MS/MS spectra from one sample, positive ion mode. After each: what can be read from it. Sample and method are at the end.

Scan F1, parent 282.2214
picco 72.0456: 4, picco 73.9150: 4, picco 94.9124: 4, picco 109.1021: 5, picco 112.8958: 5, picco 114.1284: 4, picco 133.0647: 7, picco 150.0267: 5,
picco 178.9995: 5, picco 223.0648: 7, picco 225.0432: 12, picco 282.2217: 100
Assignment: Reads as siloxane background ion. This scan alone may not settle the call. Retention 53.1 min. Collision energy 30.

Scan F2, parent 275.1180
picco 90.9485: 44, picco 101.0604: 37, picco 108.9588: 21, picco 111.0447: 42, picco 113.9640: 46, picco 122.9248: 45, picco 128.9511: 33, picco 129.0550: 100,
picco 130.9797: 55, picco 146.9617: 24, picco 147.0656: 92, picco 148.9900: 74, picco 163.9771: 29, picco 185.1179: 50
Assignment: Reads as iron adduct ion (FeC11H25NO3+). Retention 52.9 min. Collision energy 30.

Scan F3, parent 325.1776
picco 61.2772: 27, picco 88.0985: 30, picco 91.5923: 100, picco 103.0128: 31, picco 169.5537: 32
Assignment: The ion is C16H30KO4+. Another ion of the same compound would help confirm this. Some main peaks are unassigned, so the spectrum may be mixed. Retention 52.9 min. Collision energy 30.

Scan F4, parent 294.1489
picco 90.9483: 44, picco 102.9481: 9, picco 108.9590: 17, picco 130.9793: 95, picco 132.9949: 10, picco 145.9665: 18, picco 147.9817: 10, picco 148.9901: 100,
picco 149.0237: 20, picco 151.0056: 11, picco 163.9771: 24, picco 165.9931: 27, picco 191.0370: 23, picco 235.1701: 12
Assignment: Reads as iron adduct ion (FeC12H30O4+). Retention 53.1 min. Collision energy 30.

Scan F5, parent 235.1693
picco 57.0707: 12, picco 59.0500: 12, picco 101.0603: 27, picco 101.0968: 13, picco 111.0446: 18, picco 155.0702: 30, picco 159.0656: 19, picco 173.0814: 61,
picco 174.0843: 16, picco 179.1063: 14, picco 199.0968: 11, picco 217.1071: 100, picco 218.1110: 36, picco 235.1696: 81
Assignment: The ion is C15H23O2+. Another ion of the same compound would help confirm this. Some main peaks are unassigned, so the spectrum may be mixed. The spectrum may be mixed. Retention 53.0 min. Collision energy 30.

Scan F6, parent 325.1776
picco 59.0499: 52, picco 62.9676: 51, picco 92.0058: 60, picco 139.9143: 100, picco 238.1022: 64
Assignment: The ion is C16H30KO4+. Another ion of the same compound would help confirm this. Some main peaks are unassigned, so the spectrum may be mixed. Retention 53.2 min. Collision energy 30.

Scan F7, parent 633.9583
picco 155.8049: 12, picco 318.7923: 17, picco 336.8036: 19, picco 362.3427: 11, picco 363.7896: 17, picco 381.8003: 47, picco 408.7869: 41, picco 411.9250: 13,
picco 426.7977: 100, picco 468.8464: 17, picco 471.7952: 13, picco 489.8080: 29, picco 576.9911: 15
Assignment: Reads as inorganic or metal-containing ion. Retention 52.9 min. Collision energy 30.

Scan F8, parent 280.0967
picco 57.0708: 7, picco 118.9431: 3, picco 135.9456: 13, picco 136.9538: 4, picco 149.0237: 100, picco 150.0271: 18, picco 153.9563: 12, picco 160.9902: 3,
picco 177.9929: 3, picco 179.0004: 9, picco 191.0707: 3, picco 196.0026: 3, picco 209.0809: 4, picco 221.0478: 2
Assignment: Formula candidates: C17H14NO3+ 0.23. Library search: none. The spectrum may be mixed. Retention 53.1 min. Collision energy 30.

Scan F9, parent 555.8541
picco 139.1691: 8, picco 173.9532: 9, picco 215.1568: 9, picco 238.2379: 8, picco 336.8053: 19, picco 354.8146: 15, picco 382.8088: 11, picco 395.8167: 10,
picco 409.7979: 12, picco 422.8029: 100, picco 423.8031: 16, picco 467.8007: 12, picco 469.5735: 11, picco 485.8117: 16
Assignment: Reads as inorganic or metal-containing ion. Retention 52.9 min. Collision energy 30.

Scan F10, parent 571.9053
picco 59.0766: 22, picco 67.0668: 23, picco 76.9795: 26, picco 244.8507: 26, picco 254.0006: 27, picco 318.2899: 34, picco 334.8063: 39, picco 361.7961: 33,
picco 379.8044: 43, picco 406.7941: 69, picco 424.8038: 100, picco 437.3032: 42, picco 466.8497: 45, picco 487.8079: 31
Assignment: Reads as inorganic or metal-containing ion. Retention 52.9 min. Collision energy 30.

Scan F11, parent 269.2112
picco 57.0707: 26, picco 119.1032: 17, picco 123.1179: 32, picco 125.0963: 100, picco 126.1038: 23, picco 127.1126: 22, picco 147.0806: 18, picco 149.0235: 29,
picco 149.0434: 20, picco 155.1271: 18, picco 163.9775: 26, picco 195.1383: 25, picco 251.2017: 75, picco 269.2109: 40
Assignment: Precursor loses H2O to 251.2017. Ion formula probably C16H29O3+. Retention 53.3 min. Collision energy 30.

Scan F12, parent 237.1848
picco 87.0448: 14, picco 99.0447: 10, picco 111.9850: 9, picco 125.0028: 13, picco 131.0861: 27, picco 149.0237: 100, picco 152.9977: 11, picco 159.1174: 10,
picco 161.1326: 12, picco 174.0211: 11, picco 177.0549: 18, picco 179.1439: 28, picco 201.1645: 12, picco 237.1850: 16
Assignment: Precursor loses 2 H2O to 201.1645. Main product ions: 179.1439 C12H19O+, 87.0448 C4H7O2+. Ion C15H25O2+, likely [M+H]+ of C15H24O2; structure open. Some main peaks are unassigned, so the spectrum may be mixed. Retention 52.3 min. Collision energy 30.

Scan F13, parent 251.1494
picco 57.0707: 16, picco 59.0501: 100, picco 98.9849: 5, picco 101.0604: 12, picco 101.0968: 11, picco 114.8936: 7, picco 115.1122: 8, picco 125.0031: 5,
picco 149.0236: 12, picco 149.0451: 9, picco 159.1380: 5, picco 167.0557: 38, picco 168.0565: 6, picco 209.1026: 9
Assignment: Formula: undetermined. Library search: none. The spectrum may be mixed. Retention 52.3 min. Collision energy 30.

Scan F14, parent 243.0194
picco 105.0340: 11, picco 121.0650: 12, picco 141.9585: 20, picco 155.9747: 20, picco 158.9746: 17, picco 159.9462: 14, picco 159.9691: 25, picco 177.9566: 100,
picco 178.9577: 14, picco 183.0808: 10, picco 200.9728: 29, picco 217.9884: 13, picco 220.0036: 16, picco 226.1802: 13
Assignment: Reads as inorganic or metal-containing ion. Retention 52.8 min. Collision energy 30.

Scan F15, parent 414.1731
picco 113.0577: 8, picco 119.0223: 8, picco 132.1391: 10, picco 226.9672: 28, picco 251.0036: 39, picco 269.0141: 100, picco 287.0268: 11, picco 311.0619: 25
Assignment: Reads as iron adduct ion (FeC16H38O6S+). This scan alone may not settle the call. Retention 52.5 min. Collision energy 30.

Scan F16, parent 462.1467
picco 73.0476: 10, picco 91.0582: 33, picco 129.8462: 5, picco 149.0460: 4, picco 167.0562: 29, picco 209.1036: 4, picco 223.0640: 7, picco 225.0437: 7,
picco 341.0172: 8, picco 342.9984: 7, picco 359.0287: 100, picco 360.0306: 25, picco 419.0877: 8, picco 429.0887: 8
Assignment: Reads as siloxane background ion. Retention 53.1 min. Collision energy 30.

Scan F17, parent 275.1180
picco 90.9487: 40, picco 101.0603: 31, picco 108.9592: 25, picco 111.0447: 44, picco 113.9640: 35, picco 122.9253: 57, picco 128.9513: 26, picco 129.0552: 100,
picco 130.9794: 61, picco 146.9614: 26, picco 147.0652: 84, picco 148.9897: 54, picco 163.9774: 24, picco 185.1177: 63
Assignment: Reads as iron adduct ion (FeC12H24N2Na+). Retention 52.3 min. Collision energy 30.

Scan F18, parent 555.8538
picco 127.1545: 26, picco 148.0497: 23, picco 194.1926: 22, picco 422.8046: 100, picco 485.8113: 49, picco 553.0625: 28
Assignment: Reads as inorganic or metal-containing ion. This scan alone may not settle the call. Retention 52.3 min. Collision energy 30.

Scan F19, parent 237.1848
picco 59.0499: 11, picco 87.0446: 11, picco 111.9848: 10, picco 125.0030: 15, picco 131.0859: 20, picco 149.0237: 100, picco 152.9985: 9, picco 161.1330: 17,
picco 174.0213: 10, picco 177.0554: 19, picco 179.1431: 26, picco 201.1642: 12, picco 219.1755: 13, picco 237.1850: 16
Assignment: Precursor loses H2O to 219.1755, 2 H2O to 201.1642. Ion C15H25O2+, likely [M+H]+ of C15H24O2; structure open. Some main peaks are unassigned, so the spectrum may be mixed. Retention 52.9 min. Collision energy 30.

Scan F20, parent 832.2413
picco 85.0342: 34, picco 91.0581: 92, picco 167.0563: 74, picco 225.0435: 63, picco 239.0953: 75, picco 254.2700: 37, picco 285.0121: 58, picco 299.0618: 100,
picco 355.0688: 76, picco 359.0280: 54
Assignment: Reads as siloxane background ion. Retention 52.6 min. Collision energy 30.

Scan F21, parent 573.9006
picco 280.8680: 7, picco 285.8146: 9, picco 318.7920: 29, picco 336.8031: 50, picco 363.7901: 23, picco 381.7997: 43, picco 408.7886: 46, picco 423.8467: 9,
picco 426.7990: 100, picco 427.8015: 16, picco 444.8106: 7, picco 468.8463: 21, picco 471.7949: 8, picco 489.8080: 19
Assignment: Reads as inorganic or metal-containing ion. Retention 52.9 min. Collision energy 30.

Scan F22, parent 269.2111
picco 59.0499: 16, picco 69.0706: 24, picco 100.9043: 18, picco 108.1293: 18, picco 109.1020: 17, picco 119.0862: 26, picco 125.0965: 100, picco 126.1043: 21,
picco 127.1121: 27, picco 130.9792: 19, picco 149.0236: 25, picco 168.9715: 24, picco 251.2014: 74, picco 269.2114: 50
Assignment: Precursor loses H2O to 251.2014. Ion formula probably C16H29O3+. This scan alone may not settle the call. Retention 52.9 min. Collision energy 30.
Structure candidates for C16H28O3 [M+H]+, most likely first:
CCC(C)C1OC(C(C)C(O)CC)=C(C)C(=O)C1C 0.16
CC1(C)CC(O)(C2CCOC3(CCC3)C2)C(C)(C)O1 0.04
Pseudopyronine A, CCCCCCC1=C(O)CC(CCCCC)OC1=O 0.03
other 0.77

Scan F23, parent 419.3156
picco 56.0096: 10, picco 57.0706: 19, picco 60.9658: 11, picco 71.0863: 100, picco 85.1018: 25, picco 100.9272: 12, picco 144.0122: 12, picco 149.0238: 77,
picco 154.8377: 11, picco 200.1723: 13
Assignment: Ion C26H43O4+, likely [M+H]+ of C26H42O4; structure open. Likely class: Benzene and substituted derivatives. Retention 53.3 min. Collision energy 30.
Structure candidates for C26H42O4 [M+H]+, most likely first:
Diisononyl phthalate, CC(C)CCCCCCOC(=O)c1ccccc1C(=O)OCCCCCCC(C)C 0.30
Bis(3,5,5-trimethylhexyl) phthalate, CC(CCOC(=O)c1ccccc1C(=O)OCCC(C)CC(C)(C)C)CC(C)(C)C 0.05
bis(2,4-dimethylheptyl) benzene-1,2-dicarboxylate, CCCC(C)CC(C)COC(=O)c1ccccc1C(=O)OCC(C)CC(C)CCC 0.03
other 0.62

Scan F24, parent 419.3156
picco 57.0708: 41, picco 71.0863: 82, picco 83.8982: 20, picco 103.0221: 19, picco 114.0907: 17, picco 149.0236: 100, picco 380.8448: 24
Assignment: Fragment formulas: 149.0236 C8H5O3+, 71.0863 C5H11+, 57.0708 C4H9+. Ion C26H43O4+, likely [M+H]+ of C26H42O4; structure open. Likely class: Benzene and substituted derivatives. Retention 52.5 min. Collision energy 30.
Structure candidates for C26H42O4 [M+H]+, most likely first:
Diisononyl phthalate, CC(C)CCCCCCOC(=O)c1ccccc1C(=O)OCCCCCCC(C)C 0.30
Bis(3,5,5-trimethylhexyl) phthalate, CC(CCOC(=O)c1ccccc1C(=O)OCCC(C)CC(C)(C)C)CC(C)(C)C 0.07
CC(C)CCCCCCCOC(=O)c1ccccc1C(=O)OCCCCCC(C)C 0.05
bis(2,6-dimethylheptyl) benzene-1,2-dicarboxylate, CC(C)CCCC(C)COC(=O)c1ccccc1C(=O)OCC(C)CCCC(C)C 0.03
other 0.55

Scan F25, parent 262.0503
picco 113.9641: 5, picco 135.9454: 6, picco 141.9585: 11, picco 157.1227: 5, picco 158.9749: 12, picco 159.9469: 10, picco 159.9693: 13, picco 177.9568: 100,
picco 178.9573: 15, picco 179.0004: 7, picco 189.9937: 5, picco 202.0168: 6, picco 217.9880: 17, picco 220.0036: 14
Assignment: Reads as iron adduct ion (FeC9H18O5+). Retention 53.1 min. Collision energy 30.

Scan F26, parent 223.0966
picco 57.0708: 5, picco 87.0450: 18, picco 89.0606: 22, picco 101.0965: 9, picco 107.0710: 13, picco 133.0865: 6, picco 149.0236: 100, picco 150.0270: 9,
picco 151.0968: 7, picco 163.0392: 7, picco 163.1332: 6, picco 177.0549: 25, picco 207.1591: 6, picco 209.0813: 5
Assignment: Precursor loses C2H6O to 177.0549. Fragments: 177.0549 C10H9O3+, 149.0236 C8H5O3+, 89.0606 C4H9O2+, 87.0450 C4H7O2+. [M+H]+ of C12H14O4, probably Diethyl phthalate, CCOC(=O)c1ccccc1C(=O)OCC. Likely class: Benzene and substituted derivatives. Retention 53.0 min. Collision energy 30.
Structure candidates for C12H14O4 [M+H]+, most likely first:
Diethyl phthalate, CCOC(=O)c1ccccc1C(=O)OCC 0.85
other 0.15

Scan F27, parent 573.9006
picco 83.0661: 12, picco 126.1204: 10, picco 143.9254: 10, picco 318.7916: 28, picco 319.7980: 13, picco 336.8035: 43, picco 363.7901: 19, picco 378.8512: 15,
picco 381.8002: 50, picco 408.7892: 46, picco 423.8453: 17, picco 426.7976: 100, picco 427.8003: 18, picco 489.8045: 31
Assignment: Reads as inorganic or metal-containing ion. Retention 52.3 min. Collision energy 30.

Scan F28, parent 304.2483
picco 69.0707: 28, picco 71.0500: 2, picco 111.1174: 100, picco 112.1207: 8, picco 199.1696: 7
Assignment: Main product ions: 199.1696 C12H23O2+, 111.1174 C8H15+, 69.0707 C5H9+. [M+NH4]+ of C16H30O4, probably 2,2,4-Trimethyl-1,3-pentadienol diisobutyrate, CC(C)C(=O)OCC(C)(C)C(OC(=O)C(C)C)C(C)C. Retention 52.4 min. Collision energy 30.
Structure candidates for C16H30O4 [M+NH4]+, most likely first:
2,2,4-Trimethyl-1,3-pentadienol diisobutyrate, CC(C)C(=O)OCC(C)(C)C(OC(=O)C(C)C)C(C)C 0.87
(3-butanoyloxy-2,2,4-trimethylpentyl) butanoate, CCCC(=O)OCC(C)(C)C(OC(=O)CCC)C(C)C 0.04
other 0.09

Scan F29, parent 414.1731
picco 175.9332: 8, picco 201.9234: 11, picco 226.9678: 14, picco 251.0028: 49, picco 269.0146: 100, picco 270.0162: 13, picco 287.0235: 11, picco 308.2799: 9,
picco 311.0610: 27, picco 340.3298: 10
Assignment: Reads as iron adduct ion (FeC16H38O6S+). This scan alone may not settle the call. Retention 53.4 min. Collision energy 30.

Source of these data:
Source given for the study: Reticulitermes speratus
Instrument: Q Exactive
Sample metadata: organism: Reticulitermes speratus; tissue: Queen food; isolate: QF_MT548
Repository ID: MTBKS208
